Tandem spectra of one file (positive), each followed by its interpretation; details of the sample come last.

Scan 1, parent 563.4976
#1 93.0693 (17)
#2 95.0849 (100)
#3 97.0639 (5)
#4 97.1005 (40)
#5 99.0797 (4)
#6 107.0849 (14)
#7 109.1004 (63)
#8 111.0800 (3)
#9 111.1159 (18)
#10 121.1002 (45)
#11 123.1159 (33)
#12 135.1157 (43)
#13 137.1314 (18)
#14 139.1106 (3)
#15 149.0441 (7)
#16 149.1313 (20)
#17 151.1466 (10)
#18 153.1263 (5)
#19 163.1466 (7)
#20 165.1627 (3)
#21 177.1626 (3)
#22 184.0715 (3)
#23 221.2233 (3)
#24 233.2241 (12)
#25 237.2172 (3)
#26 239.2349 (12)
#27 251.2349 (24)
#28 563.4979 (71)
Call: Fragments: 135.1157 C10H15+, 123.1159 C9H15+, 121.1002 C9H13+, 109.1004 C8H13+, 97.1005 C7H13+, 95.0849 C7H11+. Ion formula probably C36H67O4+. RT = 45.8 min

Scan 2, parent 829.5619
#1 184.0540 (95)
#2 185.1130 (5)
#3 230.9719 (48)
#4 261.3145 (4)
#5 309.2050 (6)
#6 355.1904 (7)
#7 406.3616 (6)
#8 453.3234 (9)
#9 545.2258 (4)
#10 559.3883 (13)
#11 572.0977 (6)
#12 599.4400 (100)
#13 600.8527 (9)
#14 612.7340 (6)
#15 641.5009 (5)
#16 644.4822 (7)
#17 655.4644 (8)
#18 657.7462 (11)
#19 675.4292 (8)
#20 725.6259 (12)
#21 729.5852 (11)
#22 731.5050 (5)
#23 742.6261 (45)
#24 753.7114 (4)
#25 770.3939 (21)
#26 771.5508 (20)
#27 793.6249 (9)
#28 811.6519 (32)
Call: Ion formula probably C44H82N2O10P+. A better scan would help confirm this. RT = 43.1 min

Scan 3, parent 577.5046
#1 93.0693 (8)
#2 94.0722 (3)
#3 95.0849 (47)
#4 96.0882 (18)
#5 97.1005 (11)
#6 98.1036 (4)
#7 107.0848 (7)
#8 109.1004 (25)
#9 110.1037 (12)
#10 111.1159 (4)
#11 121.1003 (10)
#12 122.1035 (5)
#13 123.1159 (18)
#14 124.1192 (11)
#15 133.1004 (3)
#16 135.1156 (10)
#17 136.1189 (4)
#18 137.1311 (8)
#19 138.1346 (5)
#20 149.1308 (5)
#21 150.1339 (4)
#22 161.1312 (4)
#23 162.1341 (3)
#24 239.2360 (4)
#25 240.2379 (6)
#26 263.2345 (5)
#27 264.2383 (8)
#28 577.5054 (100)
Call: By mass alone: 123.1159 C9H15+, 109.1004 C8H13+, 95.0849 C7H11+. Tentative formulas, best first: C39H65N2O+ (67% of fragment height). RT = 43.5 min

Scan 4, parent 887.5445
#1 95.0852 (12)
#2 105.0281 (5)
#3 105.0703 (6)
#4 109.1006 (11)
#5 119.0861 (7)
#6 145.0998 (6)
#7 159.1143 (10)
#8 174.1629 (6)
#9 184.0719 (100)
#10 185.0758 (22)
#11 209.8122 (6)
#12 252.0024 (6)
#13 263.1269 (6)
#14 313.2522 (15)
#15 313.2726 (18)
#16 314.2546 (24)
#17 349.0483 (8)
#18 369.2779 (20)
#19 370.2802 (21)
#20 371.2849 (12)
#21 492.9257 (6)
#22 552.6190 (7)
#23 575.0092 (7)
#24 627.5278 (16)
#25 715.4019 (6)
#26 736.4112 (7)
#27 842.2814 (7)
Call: By mass alone: 145.0998 C11H13+, 109.1006 C8H13+, 95.0852 C7H11+. RT = 42.3 min

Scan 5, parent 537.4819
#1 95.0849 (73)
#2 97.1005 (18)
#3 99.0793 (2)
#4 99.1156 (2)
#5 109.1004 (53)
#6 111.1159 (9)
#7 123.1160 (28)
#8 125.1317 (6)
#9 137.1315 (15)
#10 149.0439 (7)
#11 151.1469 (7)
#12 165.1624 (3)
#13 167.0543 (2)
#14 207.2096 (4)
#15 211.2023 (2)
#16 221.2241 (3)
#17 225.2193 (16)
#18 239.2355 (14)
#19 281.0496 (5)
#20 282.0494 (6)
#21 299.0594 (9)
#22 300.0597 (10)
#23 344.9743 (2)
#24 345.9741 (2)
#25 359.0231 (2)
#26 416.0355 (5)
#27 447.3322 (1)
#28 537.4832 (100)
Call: Fragment formulas: 123.1160 C9H15+, 109.1004 C8H13+, 95.0849 C7H11+. Ion formula probably C34H65O4+. RT = 44.4 min

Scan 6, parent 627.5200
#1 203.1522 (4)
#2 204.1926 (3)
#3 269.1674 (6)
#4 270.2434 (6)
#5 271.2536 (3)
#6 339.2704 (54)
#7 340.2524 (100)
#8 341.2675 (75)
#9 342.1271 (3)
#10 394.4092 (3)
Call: Ion formula probably C41H69O4+. The selected precursor is its M+2 isotope peak. RT = 43.2 min

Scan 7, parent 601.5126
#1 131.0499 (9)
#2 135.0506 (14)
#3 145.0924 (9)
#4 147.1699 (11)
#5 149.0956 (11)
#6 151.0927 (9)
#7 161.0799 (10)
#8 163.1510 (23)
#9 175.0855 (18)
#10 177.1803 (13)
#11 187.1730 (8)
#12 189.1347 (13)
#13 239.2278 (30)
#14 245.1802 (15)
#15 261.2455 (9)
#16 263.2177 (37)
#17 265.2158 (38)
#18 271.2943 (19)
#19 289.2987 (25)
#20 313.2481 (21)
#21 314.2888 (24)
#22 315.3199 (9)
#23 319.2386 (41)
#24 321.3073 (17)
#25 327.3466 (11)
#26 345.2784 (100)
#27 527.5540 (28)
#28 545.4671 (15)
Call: Peaks explained: 319.2386 C24H31+, 161.0799 C7H13O4+, 149.0956 C10H13O+. Ion formula probably C39H69O4+. RT = 44.7 min

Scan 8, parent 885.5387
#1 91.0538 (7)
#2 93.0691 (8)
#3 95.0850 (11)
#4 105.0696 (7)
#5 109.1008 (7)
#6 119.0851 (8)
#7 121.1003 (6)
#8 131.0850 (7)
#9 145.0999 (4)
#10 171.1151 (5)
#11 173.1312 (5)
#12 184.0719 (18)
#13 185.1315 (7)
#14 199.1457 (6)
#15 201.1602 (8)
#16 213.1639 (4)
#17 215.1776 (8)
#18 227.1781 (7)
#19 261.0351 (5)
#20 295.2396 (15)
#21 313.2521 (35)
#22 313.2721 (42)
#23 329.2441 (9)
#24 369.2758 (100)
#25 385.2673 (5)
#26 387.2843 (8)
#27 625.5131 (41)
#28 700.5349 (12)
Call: Likely the lipid PI 38:5 (C47H81O13P, [M+H]+). A better scan would help confirm this. Confidence 0.74. RT = 42.1 min

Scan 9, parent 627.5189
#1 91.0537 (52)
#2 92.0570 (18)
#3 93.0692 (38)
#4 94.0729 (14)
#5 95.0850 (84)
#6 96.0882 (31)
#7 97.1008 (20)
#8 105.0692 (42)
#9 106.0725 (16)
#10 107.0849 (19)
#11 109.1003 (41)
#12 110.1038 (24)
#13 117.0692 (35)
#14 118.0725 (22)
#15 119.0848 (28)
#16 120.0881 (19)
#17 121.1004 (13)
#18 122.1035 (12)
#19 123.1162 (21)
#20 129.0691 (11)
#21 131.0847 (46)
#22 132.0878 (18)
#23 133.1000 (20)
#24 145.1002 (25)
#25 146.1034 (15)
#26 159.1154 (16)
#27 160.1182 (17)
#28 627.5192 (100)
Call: By mass alone: 131.0847 C10H11+, 95.0850 C7H11+, 91.0537 C7H7+. RT = 42.2 min

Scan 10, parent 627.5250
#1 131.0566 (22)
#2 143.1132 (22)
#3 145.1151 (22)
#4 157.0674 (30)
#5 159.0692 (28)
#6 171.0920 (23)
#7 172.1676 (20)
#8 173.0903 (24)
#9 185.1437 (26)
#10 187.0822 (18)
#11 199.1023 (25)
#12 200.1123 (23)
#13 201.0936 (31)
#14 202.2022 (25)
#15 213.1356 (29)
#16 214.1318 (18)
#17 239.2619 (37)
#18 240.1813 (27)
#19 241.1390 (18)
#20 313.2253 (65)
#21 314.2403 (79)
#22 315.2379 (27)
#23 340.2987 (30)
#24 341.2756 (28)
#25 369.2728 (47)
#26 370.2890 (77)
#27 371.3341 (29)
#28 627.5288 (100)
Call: By mass alone: 173.0903 C7H13N2O3+. RT = 44.2 min

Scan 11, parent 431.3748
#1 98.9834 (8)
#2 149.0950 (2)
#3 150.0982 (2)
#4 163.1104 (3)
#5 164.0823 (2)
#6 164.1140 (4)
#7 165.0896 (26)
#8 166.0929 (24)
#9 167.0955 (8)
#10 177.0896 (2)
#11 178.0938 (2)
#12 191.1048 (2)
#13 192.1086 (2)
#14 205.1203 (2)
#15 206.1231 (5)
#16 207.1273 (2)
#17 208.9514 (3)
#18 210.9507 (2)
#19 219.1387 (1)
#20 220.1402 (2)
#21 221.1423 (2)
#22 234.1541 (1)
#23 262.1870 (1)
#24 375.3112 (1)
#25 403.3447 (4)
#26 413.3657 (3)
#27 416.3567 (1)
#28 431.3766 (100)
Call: Precursor loses H2O to 413.3657, C2H4 to 403.3447. By mass alone: 149.0950 C10H13O+. RT = 45.3 min

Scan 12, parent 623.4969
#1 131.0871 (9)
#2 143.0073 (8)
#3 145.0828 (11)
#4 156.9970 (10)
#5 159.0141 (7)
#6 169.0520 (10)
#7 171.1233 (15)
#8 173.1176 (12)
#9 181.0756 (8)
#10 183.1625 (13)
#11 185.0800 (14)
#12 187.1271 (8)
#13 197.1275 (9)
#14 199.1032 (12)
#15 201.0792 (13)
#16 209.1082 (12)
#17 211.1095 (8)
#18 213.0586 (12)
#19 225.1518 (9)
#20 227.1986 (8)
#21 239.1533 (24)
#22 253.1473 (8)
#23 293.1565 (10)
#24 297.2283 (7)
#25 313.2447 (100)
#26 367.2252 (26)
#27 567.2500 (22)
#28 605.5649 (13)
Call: Composition C41H67O4+; not identified further. A better scan would help confirm this. Much of the strong signal is not assigned to this ion. RT = 43.4 min

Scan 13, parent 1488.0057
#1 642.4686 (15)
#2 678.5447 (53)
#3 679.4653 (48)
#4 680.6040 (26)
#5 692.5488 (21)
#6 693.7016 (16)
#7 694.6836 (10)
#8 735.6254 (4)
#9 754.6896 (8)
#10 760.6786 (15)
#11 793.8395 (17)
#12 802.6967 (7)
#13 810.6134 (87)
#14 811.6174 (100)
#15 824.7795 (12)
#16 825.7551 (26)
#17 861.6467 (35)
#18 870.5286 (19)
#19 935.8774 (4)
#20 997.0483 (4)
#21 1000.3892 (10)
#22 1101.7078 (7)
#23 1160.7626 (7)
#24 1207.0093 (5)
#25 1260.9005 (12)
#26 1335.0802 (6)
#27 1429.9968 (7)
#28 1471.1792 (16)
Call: Ion formula probably C75H135N14O16+. Much of the strong signal is not assigned to this ion. RT = 45.0 min

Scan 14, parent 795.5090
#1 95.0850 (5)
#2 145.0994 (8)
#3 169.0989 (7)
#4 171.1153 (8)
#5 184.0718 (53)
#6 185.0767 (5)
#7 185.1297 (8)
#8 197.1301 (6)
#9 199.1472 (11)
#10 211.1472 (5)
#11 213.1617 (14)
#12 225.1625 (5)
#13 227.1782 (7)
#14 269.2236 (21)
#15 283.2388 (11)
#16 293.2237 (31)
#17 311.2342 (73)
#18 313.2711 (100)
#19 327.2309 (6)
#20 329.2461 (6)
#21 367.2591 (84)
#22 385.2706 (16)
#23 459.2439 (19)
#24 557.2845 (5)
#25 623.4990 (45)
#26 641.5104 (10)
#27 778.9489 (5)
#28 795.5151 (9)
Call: By mass alone: 171.1153 C13H15+, 145.0994 C11H13+, 95.0850 C7H11+. RT = 41.8 min

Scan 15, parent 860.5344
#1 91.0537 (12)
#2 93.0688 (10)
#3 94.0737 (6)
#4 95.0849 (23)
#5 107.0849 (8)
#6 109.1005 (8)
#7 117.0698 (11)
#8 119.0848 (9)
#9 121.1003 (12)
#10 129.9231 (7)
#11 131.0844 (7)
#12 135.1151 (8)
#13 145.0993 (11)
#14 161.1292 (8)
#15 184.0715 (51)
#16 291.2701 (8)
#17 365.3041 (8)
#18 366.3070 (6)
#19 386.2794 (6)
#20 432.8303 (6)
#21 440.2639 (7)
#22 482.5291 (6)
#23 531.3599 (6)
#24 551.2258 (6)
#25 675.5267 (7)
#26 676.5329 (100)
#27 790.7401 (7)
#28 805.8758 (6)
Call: Main product ions: 184.0715 C5H15NO4P+, 121.1003 C9H13+, 95.0849 C7H11+. Ion formula probably C48H79NO10P+. Confidence 0.80. RT = 44.3 min

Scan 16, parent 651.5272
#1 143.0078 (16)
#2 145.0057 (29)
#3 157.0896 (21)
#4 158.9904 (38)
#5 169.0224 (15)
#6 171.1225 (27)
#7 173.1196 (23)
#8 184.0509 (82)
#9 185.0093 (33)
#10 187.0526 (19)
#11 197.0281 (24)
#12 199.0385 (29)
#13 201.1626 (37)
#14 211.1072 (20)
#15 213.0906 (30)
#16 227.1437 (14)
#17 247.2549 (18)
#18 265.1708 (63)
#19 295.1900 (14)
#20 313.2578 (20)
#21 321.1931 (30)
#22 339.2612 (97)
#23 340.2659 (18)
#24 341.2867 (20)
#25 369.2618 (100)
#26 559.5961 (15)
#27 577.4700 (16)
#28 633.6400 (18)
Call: Composition C43H71O4+; not identified further. A better scan would help confirm this. Much of the strong signal is not assigned to this ion. RT = 43.5 min

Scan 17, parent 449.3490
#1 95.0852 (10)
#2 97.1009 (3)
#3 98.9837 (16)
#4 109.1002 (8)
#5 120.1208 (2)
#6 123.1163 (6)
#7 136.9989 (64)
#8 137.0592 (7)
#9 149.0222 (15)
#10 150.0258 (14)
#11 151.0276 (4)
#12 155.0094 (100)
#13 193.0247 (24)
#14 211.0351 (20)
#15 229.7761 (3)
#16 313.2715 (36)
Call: By mass alone: 137.0592 C8H9O2+, 109.1002 C8H13+, 95.0852 C7H11+. RT = 43.7 min

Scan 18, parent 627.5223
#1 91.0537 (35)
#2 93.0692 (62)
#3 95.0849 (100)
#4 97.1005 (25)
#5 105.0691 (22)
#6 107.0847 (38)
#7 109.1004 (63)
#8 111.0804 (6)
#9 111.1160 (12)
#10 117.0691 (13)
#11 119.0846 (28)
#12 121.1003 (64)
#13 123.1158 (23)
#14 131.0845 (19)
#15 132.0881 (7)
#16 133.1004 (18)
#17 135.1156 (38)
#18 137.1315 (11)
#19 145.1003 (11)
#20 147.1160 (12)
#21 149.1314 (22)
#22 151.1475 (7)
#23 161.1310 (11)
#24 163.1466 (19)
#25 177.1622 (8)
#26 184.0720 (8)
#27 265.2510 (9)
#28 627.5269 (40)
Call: By mass alone: 121.1003 C9H13+, 109.1004 C8H13+, 95.0849 C7H11+. Tentative formulas, best first: C36H71N2O6+ (100% of fragment height). RT = 45.2 min

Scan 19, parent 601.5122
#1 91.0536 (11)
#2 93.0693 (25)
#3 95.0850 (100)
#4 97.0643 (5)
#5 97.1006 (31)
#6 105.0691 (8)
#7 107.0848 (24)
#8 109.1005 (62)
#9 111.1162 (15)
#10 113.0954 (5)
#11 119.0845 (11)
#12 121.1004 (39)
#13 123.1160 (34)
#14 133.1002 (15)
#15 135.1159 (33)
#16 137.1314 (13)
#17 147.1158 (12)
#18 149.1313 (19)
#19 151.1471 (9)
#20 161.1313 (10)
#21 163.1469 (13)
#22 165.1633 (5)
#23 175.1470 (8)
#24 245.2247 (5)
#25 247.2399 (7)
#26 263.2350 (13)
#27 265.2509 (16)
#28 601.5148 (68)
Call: Assigned ions: 109.1005 C8H13+, 95.0850 C7H11+. C39H69O4+; most likely C39H70O5 as [M+H-H2O]+. No structure assigned. Confidence 0.83. RT = 42.7 min

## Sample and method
Species: Mus musculus
Strain: C57BL/6J
Method: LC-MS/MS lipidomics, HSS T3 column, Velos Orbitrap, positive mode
Material: lung
Data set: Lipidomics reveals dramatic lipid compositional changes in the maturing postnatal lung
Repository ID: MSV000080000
